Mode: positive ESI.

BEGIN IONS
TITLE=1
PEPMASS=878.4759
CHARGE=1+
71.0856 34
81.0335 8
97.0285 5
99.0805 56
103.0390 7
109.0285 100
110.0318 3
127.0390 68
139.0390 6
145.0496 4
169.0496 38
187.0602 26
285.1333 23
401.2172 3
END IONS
Peaks explained: 187.0602 C8H11O5+, 169.0496 C8H9O4+, 127.0390 C6H7O3+, 109.0285 C6H5O2+, 99.0805 C6H11O+, 71.0856 C5H11+. Ion C42H72NO18+, likely [M+NH4]+ of C42H68O18; structure open. Estimated probability 0.82. Retention 512 s.

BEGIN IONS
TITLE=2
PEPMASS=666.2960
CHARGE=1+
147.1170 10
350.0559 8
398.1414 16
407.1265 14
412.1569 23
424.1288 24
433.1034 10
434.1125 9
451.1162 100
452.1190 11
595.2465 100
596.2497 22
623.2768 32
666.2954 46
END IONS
By mass alone: 147.1170 C11H15+. Retention 514 s.

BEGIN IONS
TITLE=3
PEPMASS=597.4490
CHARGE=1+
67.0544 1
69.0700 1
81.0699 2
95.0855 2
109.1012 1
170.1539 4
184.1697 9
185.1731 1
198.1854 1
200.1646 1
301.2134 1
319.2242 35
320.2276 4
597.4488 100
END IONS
Peaks explained: 319.2242 C18H32NaO3+, 81.0699 C6H9+. Ion formula probably C36H62NaO5+. Estimated probability 0.64. Retention 554 s.
Chance of each structure for C36H62O5 [M+Na]+: CCC=CCC=CCC(O)CCCCCCCCC(=O)OC(CC=CCC=CCC)CCCCCCCCC(=O)O, p=0.10; CCC=CCCC(O)CC=CCCCCCCCC(=O)OC(CC=CCCCCCCCC(=O)O)CCC=CCC, p=0.05; other, p=0.85

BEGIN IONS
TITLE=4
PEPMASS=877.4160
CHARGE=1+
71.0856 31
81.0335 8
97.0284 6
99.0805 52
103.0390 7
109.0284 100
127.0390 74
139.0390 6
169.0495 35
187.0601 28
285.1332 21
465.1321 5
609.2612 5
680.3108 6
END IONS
By mass alone: 127.0390 C6H7O3+, 109.0284 C6H5O2+, 99.0805 C6H11O+. Retention 510 s.

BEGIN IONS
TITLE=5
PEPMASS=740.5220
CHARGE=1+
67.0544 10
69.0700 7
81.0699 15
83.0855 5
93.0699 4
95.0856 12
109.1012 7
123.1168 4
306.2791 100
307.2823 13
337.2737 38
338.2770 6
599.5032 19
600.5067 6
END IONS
Fragments: 599.5032 C39H67O4+, 337.2737 C21H37O3+, 306.2791 C20H36NO+. Ion C41H75NO8P+, likely [M+H]+ of C41H74NO8P; structure open. Class: Glycerophospholipids. Estimated probability 0.99. Retention 553 s.
Chance of each structure for C41H74NO8P [M+H]+: LNAPE 18:2/N-18:2, CCCCCC=CCC=CCCCCCCCC(=O)NCCOP(=O)(O)OCC(O)COC(=O)CCCCCCCC=CCC=CCCCCC, p=0.30; other, p=0.70

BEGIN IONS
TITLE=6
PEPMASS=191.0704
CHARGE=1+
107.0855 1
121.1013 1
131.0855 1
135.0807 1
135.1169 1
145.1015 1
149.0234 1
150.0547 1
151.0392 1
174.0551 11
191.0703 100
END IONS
Likely calcium adduct ion: CaC5H15N2O3+. Estimated probability 0.57. Retention 524 s.

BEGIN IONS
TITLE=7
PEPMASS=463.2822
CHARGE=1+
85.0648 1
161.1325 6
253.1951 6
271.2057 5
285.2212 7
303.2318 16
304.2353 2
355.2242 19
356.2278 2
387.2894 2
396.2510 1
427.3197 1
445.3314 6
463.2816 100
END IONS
Fragment formulas: 355.2242 C21H32NaO3+, 303.2318 C20H31O2+. Ion C28H40NaO4+, likely [M+Na]+ of C28H40O4; structure open. Estimated probability 0.79. Retention 507 s.
Chance of each structure for C28H40O4 [M+Na]+: Jiangxienone, CC(C)C(C)C=CC(C)C1CCC2C(=CC(=O)OC3(C)CCC=CC3=O)C(=O)CCC21C, p=0.43; other, p=0.57

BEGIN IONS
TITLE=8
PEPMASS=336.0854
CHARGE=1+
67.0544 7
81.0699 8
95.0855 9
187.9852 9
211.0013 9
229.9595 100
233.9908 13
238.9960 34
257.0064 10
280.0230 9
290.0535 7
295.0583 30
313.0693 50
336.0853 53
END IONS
By mass alone: 95.0855 C7H11+, 81.0699 C6H9+, 67.0544 C5H7+. Retention 521 s.

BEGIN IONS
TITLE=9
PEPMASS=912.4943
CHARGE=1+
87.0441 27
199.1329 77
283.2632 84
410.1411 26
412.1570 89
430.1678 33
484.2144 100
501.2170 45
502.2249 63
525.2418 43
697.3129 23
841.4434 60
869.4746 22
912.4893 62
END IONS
By mass alone: 87.0441 C4H7O2+. Retention 549 s.

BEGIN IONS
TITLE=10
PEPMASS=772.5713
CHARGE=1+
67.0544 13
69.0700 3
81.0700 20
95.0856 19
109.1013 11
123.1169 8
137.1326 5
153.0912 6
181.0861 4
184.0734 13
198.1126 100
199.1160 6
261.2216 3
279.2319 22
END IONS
By mass alone: 95.0856 C7H11+, 81.0700 C6H9+, 67.0544 C5H7+. Retention 529 s.

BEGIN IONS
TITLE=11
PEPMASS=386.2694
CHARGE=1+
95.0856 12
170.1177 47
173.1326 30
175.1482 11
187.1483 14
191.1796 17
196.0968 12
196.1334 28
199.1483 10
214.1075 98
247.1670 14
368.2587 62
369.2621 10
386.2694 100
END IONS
Peaks explained: 368.2587 C24H34NO2+, 196.1334 C11H18NO2+, 191.1796 C14H23+, 187.1483 C14H19+, 173.1326 C13H17+, 170.1177 C9H16NO2+. Ion C24H36NO3+, likely [M+H]+ of C24H35NO3; structure open. Estimated probability 0.90. Retention 510 s.

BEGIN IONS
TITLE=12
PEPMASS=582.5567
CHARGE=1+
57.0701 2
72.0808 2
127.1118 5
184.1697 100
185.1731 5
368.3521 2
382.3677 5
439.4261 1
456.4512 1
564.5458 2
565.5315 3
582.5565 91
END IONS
Ion formula probably C35H72N3O3+. A better scan would help confirm this. Estimated probability 0.70. Retention 518 s.

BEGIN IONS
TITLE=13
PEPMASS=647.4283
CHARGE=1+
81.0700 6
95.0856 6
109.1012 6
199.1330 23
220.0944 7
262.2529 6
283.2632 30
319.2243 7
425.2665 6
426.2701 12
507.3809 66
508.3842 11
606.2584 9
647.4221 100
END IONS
By mass alone: 109.1012 C8H13+, 95.0856 C7H11+, 81.0700 C6H9+. Retention 563 s.

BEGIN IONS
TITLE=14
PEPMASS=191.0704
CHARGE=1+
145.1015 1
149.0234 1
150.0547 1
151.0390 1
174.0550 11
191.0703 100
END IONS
Likely calcium adduct ion: CaC5H15N2O3+. A better scan would help confirm this. Estimated probability 0.73. Retention 534 s.

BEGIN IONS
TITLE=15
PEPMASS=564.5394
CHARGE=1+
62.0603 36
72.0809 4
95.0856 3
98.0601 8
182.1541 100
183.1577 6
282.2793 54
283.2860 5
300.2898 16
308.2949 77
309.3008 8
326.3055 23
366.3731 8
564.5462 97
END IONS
By mass alone: 98.0601 C5H8NO+, 62.0603 C2H8NO+. Retention 539 s.

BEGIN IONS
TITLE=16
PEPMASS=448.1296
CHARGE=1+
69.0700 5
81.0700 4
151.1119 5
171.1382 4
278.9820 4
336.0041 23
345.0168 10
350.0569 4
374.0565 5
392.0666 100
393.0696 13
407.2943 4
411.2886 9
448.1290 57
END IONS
Likely metal adduct ion. Estimated probability 0.50. Retention 530 s.

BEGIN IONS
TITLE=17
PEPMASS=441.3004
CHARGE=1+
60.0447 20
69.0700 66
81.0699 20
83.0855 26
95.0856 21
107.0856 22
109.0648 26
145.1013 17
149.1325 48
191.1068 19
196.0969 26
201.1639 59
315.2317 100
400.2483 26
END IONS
Main product ions: 315.2317 C21H31O2+, 201.1639 C15H21+, 149.1325 C11H17+, 69.0700 C5H9+. Ion C28H41O4+, likely [M+H]+ of C28H40O4; structure open. Estimated probability 0.84. Retention 507 s.
Chance of each structure for C28H40O4 [M+H]+: Jiangxienone, CC(C)C(C)C=CC(C)C1CCC2C(=CC(=O)OC3(C)CCC=CC3=O)C(=O)CCC21C, p=0.16; other, p=0.84

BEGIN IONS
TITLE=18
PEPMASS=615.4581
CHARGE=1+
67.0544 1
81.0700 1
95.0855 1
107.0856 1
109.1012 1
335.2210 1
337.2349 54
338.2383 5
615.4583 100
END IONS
Ion formula probably C36H64NaO6+. A better scan would help confirm this. Estimated probability 0.74. Retention 531 s.

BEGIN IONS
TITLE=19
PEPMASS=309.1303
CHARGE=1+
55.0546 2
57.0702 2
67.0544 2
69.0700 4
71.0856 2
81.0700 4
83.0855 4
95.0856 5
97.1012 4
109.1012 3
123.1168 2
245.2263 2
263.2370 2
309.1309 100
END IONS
Assigned ions: 95.0856 C7H11+, 83.0855 C6H11+, 81.0700 C6H9+, 69.0700 C5H9+. Ion C14H22NaO6+, likely [M+Na]+ of C14H22O6; structure open. Estimated probability 0.74. Retention 557 s.

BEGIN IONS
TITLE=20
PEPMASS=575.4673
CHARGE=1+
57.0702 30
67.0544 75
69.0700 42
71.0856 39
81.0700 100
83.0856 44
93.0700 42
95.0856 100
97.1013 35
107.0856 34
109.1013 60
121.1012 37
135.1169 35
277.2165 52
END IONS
Fragment formulas: 95.0856 C7H11+, 81.0700 C6H9+, 67.0544 C5H7+. Ion formula probably C36H63O5+. Retention 546 s.

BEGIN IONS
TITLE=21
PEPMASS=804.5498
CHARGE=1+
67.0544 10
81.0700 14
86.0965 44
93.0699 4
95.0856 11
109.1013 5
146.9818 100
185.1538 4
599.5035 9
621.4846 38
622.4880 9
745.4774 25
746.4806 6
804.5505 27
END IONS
Fragments: 745.4774 C41H71NaO8P+, 146.9818 C2H5NaO4P+, 86.0965 C5H12N+, 81.0700 C6H9+. A weak lead: PC 36:4, C44H80NO8P, [M+Na]+. Estimated probability 0.60. Retention 541 s.

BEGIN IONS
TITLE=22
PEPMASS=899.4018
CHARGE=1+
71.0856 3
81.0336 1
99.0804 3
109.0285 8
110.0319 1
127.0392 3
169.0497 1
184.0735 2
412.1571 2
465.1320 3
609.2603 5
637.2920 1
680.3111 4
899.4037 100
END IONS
Ion formula probably C42H68KO18+. Another ion of the same compound would help confirm this. Estimated probability 0.63. Retention 514 s.

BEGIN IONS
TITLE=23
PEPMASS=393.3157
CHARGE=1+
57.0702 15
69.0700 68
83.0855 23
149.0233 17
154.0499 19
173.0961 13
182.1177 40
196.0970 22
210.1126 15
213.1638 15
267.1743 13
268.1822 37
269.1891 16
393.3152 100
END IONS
Composition C28H41O+; not identified further. A better scan would help confirm this. Estimated probability 0.94. Retention 503 s.

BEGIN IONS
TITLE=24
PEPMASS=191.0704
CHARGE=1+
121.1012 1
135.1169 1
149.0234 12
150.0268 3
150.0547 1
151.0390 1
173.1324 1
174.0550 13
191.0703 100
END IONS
Likely calcium adduct ion: CaC5H15N2O3+. A better scan would help confirm this. Estimated probability 0.73. Retention 556 s.

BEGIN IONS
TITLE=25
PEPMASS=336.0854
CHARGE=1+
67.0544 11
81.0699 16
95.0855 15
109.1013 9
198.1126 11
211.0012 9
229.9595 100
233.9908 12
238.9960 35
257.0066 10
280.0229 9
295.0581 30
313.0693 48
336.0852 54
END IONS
By mass alone: 95.0855 C7H11+, 81.0699 C6H9+, 67.0544 C5H7+. Retention 504 s.

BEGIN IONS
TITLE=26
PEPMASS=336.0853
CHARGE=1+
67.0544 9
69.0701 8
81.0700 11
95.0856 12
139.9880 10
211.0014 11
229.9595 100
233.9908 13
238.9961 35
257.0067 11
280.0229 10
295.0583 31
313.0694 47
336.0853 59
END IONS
Neutral losses: C4H8 to 280.0229. By mass alone: 95.0856 C7H11+, 81.0700 C6H9+, 67.0544 C5H7+. Retention 546 s.

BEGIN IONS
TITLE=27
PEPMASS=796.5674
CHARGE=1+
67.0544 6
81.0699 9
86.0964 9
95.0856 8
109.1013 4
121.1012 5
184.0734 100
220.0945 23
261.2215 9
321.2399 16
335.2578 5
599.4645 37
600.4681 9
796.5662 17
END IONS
By mass alone: 95.0856 C7H11+, 86.0964 C5H12N+, 81.0699 C6H9+. Retention 536 s.

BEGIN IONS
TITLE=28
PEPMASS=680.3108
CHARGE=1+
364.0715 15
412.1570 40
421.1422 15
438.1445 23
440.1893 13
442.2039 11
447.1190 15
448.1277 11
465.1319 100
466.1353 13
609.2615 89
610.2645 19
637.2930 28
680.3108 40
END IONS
No confident match or formula. Retention 512 s.

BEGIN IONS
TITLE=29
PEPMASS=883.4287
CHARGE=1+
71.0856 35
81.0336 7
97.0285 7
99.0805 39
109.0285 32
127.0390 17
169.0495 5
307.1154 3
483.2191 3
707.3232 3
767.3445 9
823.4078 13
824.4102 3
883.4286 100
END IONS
Main product ions: 109.0285 C6H5O2+, 99.0805 C6H11O+, 71.0856 C5H11+. Ion C42H68NaO18+, likely [M+Na]+ of C42H68O18; structure open. Estimated probability 0.79. Retention 521 s.

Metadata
Species: Alternaria
Acquired on: Q Exactive
Preparation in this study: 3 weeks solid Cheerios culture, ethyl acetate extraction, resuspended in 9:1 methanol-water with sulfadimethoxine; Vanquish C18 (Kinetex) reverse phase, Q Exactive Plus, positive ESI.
Time: 3 weeks
Extract: ethyl acetate
Material: fungal culture extract
Method: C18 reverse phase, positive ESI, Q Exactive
Study: Chemical and Genetic Fungal Diversity
Keywords: LCMS, ALTERNARIA
